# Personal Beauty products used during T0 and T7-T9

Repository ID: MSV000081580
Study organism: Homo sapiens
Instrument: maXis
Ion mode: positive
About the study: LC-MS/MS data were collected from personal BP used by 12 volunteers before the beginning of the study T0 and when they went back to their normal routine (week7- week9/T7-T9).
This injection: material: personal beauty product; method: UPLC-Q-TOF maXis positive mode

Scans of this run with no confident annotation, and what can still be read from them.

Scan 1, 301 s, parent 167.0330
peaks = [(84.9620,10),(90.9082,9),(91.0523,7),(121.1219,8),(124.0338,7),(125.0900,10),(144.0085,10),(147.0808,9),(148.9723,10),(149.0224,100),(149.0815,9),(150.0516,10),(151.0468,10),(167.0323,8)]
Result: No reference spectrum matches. Tentative formulas, best first: C8H7O4+ (score 0.67, explains 22%). Mass differences fit H2O to 149.0224.

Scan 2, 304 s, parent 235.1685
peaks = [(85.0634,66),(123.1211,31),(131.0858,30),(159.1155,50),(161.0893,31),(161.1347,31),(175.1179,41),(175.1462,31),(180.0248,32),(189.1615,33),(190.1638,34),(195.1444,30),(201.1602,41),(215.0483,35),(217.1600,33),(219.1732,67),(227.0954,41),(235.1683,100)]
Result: Composition C15H23O2+; not identified further. Some main peaks are unassigned, so the spectrum may be mixed.

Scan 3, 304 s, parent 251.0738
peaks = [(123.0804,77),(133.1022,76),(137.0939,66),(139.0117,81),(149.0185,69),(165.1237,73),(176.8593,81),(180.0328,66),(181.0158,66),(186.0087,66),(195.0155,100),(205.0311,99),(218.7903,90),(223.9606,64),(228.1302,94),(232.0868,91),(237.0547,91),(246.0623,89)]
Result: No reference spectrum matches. Formula: undetermined. Mass differences fit C2H6O to 205.0311. Fragments with one fitting formula: 133.1022 C10H13+.
